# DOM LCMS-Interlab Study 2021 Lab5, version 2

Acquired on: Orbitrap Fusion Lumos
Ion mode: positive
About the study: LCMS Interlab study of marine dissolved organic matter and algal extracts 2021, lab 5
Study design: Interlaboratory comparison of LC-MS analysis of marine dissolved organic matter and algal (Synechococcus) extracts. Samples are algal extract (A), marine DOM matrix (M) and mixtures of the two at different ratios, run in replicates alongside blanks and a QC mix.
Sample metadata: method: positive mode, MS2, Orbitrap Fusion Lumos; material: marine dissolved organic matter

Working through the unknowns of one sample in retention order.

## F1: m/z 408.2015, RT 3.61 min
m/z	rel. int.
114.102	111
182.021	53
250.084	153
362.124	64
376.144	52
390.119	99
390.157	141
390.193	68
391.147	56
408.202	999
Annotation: By mass alone: 114.102 C5H12N3+.

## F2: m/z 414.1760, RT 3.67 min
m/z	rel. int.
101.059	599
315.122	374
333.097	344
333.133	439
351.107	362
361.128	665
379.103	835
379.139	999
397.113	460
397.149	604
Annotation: Mass differences fit NH3 to 397.149, H2O + NH3 to 379.139. By mass alone: 101.059 C5H9O2+.

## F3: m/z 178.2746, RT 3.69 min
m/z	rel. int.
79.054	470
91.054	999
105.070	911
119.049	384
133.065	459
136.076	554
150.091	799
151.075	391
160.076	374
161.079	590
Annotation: Unassigned.
